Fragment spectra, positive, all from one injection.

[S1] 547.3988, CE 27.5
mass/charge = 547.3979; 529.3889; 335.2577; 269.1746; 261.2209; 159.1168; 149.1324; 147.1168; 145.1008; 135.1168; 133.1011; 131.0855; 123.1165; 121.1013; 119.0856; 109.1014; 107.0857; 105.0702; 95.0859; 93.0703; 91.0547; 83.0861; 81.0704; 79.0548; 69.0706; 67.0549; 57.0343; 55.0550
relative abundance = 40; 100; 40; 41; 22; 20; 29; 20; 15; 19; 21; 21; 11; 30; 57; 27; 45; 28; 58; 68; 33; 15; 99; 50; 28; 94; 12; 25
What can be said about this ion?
Ion formula probably C33H55O6+. (p = 0.85).
Annotated peaks: 55.0550: C4H7+; 57.0343: C3H5O+; 67.0549: C5H7+; 69.0706: C5H9+; 79.0548: C6H7+; 81.0704: C6H9+; 83.0861: C6H11+; 91.0547: C7H7+; 93.0703: C7H9+; 95.0859: C7H11+; 105.0702: C8H9+; 107.0857: C8H11+; 109.1014: C8H13+; 119.0856: C9H11+; 121.1013: C9H13+; 123.1165: C9H15+; 131.0855: C10H11+; 133.1011: C10H13+; 135.1168: C10H15+; 145.1008: C11H13+; 147.1168: C11H15+; 149.1324: C11H17+; 159.1168: C12H15+; 261.2209: C18H29O+; 269.1746: C15H25O4+; 335.2577: C21H35O3+; 529.3889: C33H53O5+; 547.3979: precursor

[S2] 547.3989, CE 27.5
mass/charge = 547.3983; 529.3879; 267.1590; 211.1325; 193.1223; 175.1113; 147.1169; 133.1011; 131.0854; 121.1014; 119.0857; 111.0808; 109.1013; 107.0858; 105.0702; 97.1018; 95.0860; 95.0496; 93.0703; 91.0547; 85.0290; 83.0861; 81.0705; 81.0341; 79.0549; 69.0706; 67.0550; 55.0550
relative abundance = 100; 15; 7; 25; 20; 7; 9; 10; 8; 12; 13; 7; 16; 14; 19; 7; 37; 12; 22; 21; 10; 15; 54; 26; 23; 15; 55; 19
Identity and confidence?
Ion formula probably C33H55O6+. (p = 0.85).
Annotated peaks: 55.0550: C4H7+; 67.0550: C5H7+; 69.0706: C5H9+; 79.0549: C6H7+; 81.0341: C5H5O+; 81.0705: C6H9+; 83.0861: C6H11+; 85.0290: C4H5O2+; 91.0547: C7H7+; 93.0703: C7H9+; 95.0496: C6H7O+; 95.0860: C7H11+; 97.1018: C7H13+; 105.0702: C8H9+; 107.0858: C8H11+; 109.1013: C8H13+; 111.0808: C7H11O+; 119.0857: C9H11+; 121.1014: C9H13+; 131.0854: C10H11+; 133.1011: C10H13+; 147.1169: C11H15+; 175.1113: C12H15O+; 193.1223: C12H17O2+; 211.1325: C12H19O3+; 267.1590: C15H23O4+; 529.3879: C33H53O5+; 547.3983: precursor

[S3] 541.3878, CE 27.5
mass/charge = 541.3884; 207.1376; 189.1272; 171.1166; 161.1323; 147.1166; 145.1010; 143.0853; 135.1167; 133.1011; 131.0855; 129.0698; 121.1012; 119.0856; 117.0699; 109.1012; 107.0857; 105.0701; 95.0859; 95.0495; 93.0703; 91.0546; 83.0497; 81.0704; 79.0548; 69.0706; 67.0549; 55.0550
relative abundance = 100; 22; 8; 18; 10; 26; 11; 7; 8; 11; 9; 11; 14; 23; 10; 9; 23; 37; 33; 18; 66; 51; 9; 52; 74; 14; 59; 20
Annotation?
Ion formula probably C34H53O5+.
Annotated peaks: 55.0550: C4H7+; 67.0549: C5H7+; 69.0706: C5H9+; 79.0548: C6H7+; 81.0704: C6H9+; 83.0497: C5H7O+; 91.0546: C7H7+; 93.0703: C7H9+; 95.0495: C6H7O+; 95.0859: C7H11+; 105.0701: C8H9+; 107.0857: C8H11+; 109.1012: C8H13+; 117.0699: C9H9+; 119.0856: C9H11+; 121.1012: C9H13+; 129.0698: C10H9+; 131.0855: C10H11+; 133.1011: C10H13+; 135.1167: C10H15+; 143.0853: C11H11+; 145.1010: C11H13+; 147.1166: C11H15+; 161.1323: C12H17+; 171.1166: C13H15+; 189.1272: C13H17O+; 207.1376: C13H19O2+; 541.3884: precursor

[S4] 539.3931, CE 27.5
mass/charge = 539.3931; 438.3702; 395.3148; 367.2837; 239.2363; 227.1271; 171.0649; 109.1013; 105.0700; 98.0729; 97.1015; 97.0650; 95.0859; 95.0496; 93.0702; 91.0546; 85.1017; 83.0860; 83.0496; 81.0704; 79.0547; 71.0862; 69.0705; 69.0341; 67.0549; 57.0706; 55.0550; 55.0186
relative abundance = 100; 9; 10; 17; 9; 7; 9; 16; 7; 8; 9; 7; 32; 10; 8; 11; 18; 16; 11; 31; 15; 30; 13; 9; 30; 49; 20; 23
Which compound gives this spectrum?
Low-mass fragments fit 109.1013 C8H13+, 105.0700 C8H9+, 97.1015 C7H13+, 97.0650 C6H9O+, 95.0859 C7H11+, 95.0496 C6H7O+, 93.0702 C7H9+, 91.0546 C7H7+, 85.1017 C6H13+, 83.0860 C6H11+, 83.0496 C5H7O+, 81.0704 C6H9+, 79.0547 C6H7+, 71.0862 C5H11+, 69.0705 C5H9+, 69.0341 C4H5O+, 67.0549 C5H7+. No confident formula. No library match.

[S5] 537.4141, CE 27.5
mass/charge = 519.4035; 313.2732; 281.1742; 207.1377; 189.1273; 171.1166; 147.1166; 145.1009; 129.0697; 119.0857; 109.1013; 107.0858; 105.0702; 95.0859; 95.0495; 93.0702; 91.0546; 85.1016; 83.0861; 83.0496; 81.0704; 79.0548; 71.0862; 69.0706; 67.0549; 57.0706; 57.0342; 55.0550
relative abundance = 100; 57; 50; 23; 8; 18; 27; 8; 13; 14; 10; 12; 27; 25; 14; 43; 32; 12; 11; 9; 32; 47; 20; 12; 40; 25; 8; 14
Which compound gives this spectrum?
Ion formula probably C32H57O6+. (p = 0.78).
Annotated peaks: 55.0550: C4H7+; 57.0342: C3H5O+; 57.0706: C4H9+; 67.0549: C5H7+; 69.0706: C5H9+; 71.0862: C5H11+; 79.0548: C6H7+; 81.0704: C6H9+; 83.0496: C5H7O+; 83.0861: C6H11+; 85.1016: C6H13+; 91.0546: C7H7+; 93.0702: C7H9+; 95.0495: C6H7O+; 95.0859: C7H11+; 105.0702: C8H9+; 107.0858: C8H11+; 109.1013: C8H13+; 119.0857: C9H11+; 129.0697: C10H9+; 145.1009: C11H13+; 147.1166: C11H15+; 171.1166: C13H15+; 189.1273: C13H17O+; 207.1377: C13H19O2+; 281.1742: C16H25O4+; 313.2732: C19H37O3+; 519.4035: C32H55O5+

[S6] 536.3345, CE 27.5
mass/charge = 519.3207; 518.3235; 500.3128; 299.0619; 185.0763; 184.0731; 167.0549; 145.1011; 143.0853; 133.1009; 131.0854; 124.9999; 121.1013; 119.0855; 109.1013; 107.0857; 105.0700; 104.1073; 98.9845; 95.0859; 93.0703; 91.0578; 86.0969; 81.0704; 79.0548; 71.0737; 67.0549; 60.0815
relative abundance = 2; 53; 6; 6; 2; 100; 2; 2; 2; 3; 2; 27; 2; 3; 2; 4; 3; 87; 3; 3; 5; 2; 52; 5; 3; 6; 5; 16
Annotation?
A weak lead: LPC 18:2;O, C26H50NO8P, [M+H]+. (p = 0.92).
Annotated peaks: 60.0815: C3H10N+; 67.0549: C5H7+; 81.0704: C6H9+; 86.0969: C5H12N+; 93.0703: C7H9+; 104.1073: C5H14NO+; 107.0857: C8H11+; 124.9999: C2H6O4P+; 184.0731: C5H15NO4P+; 500.3128: C26H47NO6P+; 518.3235: C26H49NO7P+

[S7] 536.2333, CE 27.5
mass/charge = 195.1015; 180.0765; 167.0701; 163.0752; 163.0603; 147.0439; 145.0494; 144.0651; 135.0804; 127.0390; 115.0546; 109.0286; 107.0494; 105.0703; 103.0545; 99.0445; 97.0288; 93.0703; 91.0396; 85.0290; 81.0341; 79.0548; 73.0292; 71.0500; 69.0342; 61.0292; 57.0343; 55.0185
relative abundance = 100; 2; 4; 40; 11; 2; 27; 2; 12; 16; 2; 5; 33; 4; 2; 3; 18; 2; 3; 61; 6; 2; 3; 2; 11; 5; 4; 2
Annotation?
Tentatively C=CCc1cc(OC)c(OC2OC(COC3OC(CO)C(O)C(O)C3O)C(O)C(O)C2O)c(OC)c1 or a related isomer (C23H34O13, [M+NH4]+). (p = 0.52).
Annotated peaks: 61.0292: C2H5O2+; 69.0342: C4H5O+; 81.0341: C5H5O+; 85.0290: C4H5O2+; 97.0288: C5H5O2+; 105.0703: C8H9+; 107.0494: C7H7O+; 109.0286: C6H5O2+; 127.0390: C6H7O3+; 135.0804: C9H11O+; 145.0494: C6H9O4+; 163.0603: C6H11O5+; 163.0752: C10H11O2+; 195.1015: C11H15O3+
Chance of each structure for C23H34O13 [M+NH4]+: C=CCc1cc(OC)c(OC2OC(COC3OC(CO)C(O)C(O)C3O)C(O)C(O)C2O)c(OC)c1 23%; none of these 77%

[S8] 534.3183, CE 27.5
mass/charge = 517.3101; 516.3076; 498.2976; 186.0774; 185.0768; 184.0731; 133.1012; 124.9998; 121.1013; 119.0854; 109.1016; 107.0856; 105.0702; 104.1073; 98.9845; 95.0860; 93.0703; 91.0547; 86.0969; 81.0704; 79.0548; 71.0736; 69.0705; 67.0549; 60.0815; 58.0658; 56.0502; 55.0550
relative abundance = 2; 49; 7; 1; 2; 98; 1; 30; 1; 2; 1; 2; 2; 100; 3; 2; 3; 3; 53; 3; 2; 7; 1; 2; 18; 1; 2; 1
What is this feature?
Likely the lipid PC 18:2 (C26H48NO8P, [M+H]+). (p = 0.76).
Annotated peaks: 60.0815: C3H10N+; 86.0969: C5H12N+; 104.1073: C5H14NO+; 124.9998: C2H6O4P+; 184.0731: C5H15NO4P+; 498.2976: C26H45NO6P+; 516.3076: C26H47NO7P+

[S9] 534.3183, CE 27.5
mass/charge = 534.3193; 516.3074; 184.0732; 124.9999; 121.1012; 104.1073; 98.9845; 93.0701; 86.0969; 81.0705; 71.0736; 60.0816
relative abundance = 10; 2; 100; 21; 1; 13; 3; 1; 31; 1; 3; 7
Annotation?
Likely the lipid PC 18:2 (C26H48NO8P, [M+H]+). (p = 0.72).
Annotated peaks: 60.0816: C3H10N+; 86.0969: C5H12N+; 104.1073: C5H14NO+; 124.9999: C2H6O4P+; 184.0732: C5H15NO4P+; 534.3193: precursor

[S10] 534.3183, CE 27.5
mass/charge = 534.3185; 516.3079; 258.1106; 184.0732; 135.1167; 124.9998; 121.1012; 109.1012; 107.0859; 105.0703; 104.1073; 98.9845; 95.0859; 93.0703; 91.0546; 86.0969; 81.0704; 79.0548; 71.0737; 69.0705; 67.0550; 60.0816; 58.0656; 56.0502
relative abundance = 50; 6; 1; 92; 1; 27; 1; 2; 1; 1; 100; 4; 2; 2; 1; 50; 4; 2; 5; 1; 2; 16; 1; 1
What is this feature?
Likely the lipid PC 18:2 (C26H48NO8P, [M+H]+). (p = 0.87).
Annotated peaks: 60.0816: C3H10N+; 86.0969: C5H12N+; 104.1073: C5H14NO+; 124.9998: C2H6O4P+; 184.0732: C5H15NO4P+; 516.3079: C26H47NO7P+; 534.3185: precursor

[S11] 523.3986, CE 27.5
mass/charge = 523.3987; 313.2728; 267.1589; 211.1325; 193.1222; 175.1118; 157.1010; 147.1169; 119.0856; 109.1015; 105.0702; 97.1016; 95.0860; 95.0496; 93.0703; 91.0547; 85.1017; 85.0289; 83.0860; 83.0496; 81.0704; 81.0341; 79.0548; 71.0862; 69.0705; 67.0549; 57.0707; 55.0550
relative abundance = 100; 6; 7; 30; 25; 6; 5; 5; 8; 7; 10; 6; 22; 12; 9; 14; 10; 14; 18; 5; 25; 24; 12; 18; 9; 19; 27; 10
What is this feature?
Ion formula probably C31H55O6+. (p = 0.81).
Annotated peaks: 55.0550: C4H7+; 57.0707: C4H9+; 67.0549: C5H7+; 69.0705: C5H9+; 71.0862: C5H11+; 79.0548: C6H7+; 81.0341: C5H5O+; 81.0704: C6H9+; 83.0496: C5H7O+; 83.0860: C6H11+; 85.0289: C4H5O2+; 85.1017: C6H13+; 91.0547: C7H7+; 93.0703: C7H9+; 95.0496: C6H7O+; 95.0860: C7H11+; 97.1016: C7H13+; 105.0702: C8H9+; 109.1015: C8H13+; 119.0856: C9H11+; 147.1169: C11H15+; 157.1010: C12H13+; 175.1118: C12H15O+; 193.1222: C12H17O2+; 211.1325: C12H19O3+; 267.1589: C15H23O4+; 313.2728: C19H37O3+; 523.3987: precursor

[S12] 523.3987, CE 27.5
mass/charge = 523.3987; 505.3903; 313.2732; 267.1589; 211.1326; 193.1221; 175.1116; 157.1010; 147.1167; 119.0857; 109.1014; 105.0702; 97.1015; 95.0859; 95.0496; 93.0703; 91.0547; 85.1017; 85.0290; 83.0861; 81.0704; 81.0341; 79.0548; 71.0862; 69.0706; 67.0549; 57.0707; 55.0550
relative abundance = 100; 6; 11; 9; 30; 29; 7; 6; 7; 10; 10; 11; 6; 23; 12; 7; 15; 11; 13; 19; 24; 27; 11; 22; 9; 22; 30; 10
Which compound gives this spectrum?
Ion formula probably C31H55O6+. (p = 0.81).
Annotated peaks: 55.0550: C4H7+; 57.0707: C4H9+; 67.0549: C5H7+; 69.0706: C5H9+; 71.0862: C5H11+; 79.0548: C6H7+; 81.0341: C5H5O+; 81.0704: C6H9+; 83.0861: C6H11+; 85.0290: C4H5O2+; 85.1017: C6H13+; 91.0547: C7H7+; 93.0703: C7H9+; 95.0496: C6H7O+; 95.0859: C7H11+; 97.1015: C7H13+; 105.0702: C8H9+; 109.1014: C8H13+; 119.0857: C9H11+; 147.1167: C11H15+; 157.1010: C12H13+; 175.1116: C12H15O+; 193.1221: C12H17O2+; 211.1326: C12H19O3+; 267.1589: C15H23O4+; 313.2732: C19H37O3+; 505.3903: C31H53O5+; 523.3987: precursor

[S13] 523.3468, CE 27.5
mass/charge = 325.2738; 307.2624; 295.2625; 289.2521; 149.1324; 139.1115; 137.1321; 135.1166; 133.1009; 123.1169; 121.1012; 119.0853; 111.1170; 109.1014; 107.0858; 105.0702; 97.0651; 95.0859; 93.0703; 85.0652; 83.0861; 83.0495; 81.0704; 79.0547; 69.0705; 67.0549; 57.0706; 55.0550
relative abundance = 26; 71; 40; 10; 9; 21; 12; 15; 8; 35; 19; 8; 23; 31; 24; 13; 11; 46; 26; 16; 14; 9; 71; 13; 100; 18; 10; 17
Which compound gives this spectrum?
Tentative formulas, best first: C26H51O10+ (88% of fragment height). If right, neutral C26H50O10, [M+H]+. Assuming C26H51O10+: assigned ions: 325.2738 C20H37O3+, 295.2625 C19H35O2+, 149.1324 C11H17+, 139.1115 C9H15O+, 137.1321 C10H17+, 135.1166 C10H15+, 133.1009 C10H13+, 123.1169 C9H15+, 121.1012 C9H13+, 119.0853 C9H11+, 111.1170 C8H15+, 109.1014 C8H13+, 107.0858 C8H11+, 105.0702 C8H9+, 97.0651 C6H9O+, 95.0859 C7H11+, 93.0703 C7H9+, 85.0652 C5H9O+, 83.0861 C6H11+, 83.0495 C5H7O+, 81.0704 C6H9+, 79.0547 C6H7+, 69.0705 C5H9+, 67.0549 C5H7+, 57.0706 C4H9+, 55.0550 C4H7+. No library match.

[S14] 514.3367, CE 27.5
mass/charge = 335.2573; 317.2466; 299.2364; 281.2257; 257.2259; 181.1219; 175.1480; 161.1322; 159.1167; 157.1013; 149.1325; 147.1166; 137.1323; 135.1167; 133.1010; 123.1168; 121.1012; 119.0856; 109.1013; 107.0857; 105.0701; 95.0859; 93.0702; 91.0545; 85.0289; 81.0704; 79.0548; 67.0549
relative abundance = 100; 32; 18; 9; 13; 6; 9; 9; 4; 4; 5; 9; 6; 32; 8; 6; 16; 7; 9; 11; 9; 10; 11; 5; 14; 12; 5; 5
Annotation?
C27H48NO8+; most likely C27H44O8 as [M+NH4]+. No structure assigned. Class: Steroids and steroid derivatives. (p = 0.83).
Annotated peaks: 67.0549: C5H7+; 79.0548: C6H7+; 81.0704: C6H9+; 85.0289: C4H5O2+; 91.0545: C7H7+; 93.0702: C7H9+; 95.0859: C7H11+; 105.0701: C8H9+; 107.0857: C8H11+; 109.1013: C8H13+; 119.0856: C9H11+; 121.1012: C9H13+; 123.1168: C9H15+; 133.1010: C10H13+; 135.1167: C10H15+; 137.1323: C10H17+; 147.1166: C11H15+; 149.1325: C11H17+; 157.1013: C12H13+; 159.1167: C12H15+; 161.1322: C12H17+; 175.1480: C13H19+; 181.1219: C11H17O2+; 257.2259: C19H29+; 281.2257: C21H29+; 317.2466: C21H33O2+; 335.2573: C21H35O3+
Chance of each structure for C27H44O8 [M+NH4]+: CC12CCC(OC3OC(CO)C(O)C(O)C3O)CC1CCC1C2CCC2(C)C(C(=O)CO)CCC12 6%; CC12CCC(O)CC1CCC1C2CCC2(C)C(C(=O)COC3OC(CO)C(O)C(O)C3O)CCC12 (in silico) 4%; none of these 90%

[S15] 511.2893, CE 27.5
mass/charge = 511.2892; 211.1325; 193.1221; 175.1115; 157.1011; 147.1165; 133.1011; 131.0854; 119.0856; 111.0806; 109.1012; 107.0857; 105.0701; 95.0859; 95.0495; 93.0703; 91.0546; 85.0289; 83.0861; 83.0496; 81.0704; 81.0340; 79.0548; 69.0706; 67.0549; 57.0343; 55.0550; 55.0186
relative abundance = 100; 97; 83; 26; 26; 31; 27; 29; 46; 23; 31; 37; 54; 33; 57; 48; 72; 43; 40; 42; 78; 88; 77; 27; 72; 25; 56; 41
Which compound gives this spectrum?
C27H43O9+; most likely C27H42O9 as [M+H]+. No structure assigned. (p = 0.75).
Annotated peaks: 55.0186: C3H3O+; 55.0550: C4H7+; 57.0343: C3H5O+; 67.0549: C5H7+; 69.0706: C5H9+; 79.0548: C6H7+; 81.0340: C5H5O+; 81.0704: C6H9+; 83.0496: C5H7O+; 83.0861: C6H11+; 85.0289: C4H5O2+; 91.0546: C7H7+; 93.0703: C7H9+; 95.0495: C6H7O+; 95.0859: C7H11+; 105.0701: C8H9+; 107.0857: C8H11+; 109.1012: C8H13+; 111.0806: C7H11O+; 119.0856: C9H11+; 131.0854: C10H11+; 133.1011: C10H13+; 147.1165: C11H15+; 157.1011: C12H13+; 175.1115: C12H15O+; 193.1221: C12H17O2+; 211.1325: C12H19O3+; 511.2892: precursor

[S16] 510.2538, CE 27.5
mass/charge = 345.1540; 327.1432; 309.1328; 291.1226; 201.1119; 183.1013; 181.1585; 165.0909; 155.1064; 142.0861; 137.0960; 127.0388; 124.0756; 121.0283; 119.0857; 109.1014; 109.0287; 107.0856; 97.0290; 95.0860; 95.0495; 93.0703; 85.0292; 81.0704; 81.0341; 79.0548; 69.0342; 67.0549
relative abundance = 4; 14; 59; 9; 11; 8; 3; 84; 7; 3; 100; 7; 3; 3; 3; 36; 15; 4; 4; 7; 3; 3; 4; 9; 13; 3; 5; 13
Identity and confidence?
Ion formula probably C22H40NO12+. (p = 0.83).
Annotated peaks: 67.0549: C5H7+; 69.0342: C4H5O+; 81.0341: C5H5O+; 81.0704: C6H9+; 95.0860: C7H11+; 97.0290: C5H5O2+; 109.0287: C6H5O2+; 109.1014: C8H13+; 127.0388: C6H7O3+; 137.0960: C9H13O+; 155.1064: C9H15O2+; 165.0909: C10H13O2+; 183.1013: C10H15O3+; 201.1119: C10H17O4+; 345.1540: C16H25O8+

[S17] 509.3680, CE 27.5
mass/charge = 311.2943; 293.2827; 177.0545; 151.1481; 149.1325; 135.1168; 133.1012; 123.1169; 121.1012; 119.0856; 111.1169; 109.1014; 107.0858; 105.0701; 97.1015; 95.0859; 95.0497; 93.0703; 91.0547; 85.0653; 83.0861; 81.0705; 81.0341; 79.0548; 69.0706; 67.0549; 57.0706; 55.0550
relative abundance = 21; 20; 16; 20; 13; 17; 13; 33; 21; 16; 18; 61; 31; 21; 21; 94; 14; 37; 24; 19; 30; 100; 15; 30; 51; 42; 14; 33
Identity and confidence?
Ion formula probably C26H53O9+. (p = 0.58).
Annotated peaks: 55.0550: C4H7+; 57.0706: C4H9+; 67.0549: C5H7+; 69.0706: C5H9+; 79.0548: C6H7+; 81.0341: C5H5O+; 81.0705: C6H9+; 83.0861: C6H11+; 85.0653: C5H9O+; 91.0547: C7H7+; 93.0703: C7H9+; 95.0497: C6H7O+; 95.0859: C7H11+; 97.1015: C7H13+; 105.0701: C8H9+; 107.0858: C8H11+; 109.1014: C8H13+; 111.1169: C8H15+; 119.0856: C9H11+; 121.1012: C9H13+; 123.1169: C9H15+; 133.1012: C10H13+; 135.1168: C10H15+; 149.1325: C11H17+; 151.1481: C11H19+; 177.0545: C10H9O3+; 311.2943: C20H39O2+

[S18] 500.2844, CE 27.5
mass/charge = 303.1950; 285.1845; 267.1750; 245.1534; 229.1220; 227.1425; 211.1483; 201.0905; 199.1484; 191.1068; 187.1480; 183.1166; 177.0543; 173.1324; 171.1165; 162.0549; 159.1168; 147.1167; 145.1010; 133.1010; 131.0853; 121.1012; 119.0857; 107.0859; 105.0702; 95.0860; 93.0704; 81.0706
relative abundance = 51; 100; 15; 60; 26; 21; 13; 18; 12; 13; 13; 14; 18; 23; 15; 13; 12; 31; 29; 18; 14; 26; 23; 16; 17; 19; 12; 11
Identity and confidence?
C25H42NO9+; most likely C25H38O9 as [M+NH4]+. No structure assigned. (p = 0.91).
Annotated peaks: 81.0706: C6H9+; 93.0704: C7H9+; 95.0860: C7H11+; 105.0702: C8H9+; 107.0859: C8H11+; 119.0857: C9H11+; 121.1012: C9H13+; 131.0853: C10H11+; 133.1010: C10H13+; 145.1010: C11H13+; 147.1167: C11H15+; 159.1168: C12H15+; 162.0549: C9H8NO2+; 171.1165: C13H15+; 173.1324: C13H17+; 177.0543: C10H9O3+; 183.1166: C14H15+; 187.1480: C14H19+; 191.1068: C12H15O2+; 199.1484: C15H19+; 201.0905: C13H13O2+; 211.1483: C16H19+; 227.1425: C16H19O+; 229.1220: C15H17O2+; 245.1534: C16H21O2+; 267.1750: C19H23O+; 303.1950: C19H27O3+

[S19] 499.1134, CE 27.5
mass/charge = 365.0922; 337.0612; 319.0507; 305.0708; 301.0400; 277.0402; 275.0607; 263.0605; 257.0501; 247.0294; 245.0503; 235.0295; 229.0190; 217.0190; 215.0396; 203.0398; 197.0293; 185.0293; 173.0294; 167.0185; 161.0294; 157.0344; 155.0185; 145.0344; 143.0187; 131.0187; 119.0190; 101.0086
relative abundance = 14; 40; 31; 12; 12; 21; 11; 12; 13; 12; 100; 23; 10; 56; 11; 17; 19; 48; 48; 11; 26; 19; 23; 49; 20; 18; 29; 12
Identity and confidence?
Neutral losses: C6H10O5 to 337.0612, C6H12O6 to 319.0507. No confident formula. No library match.
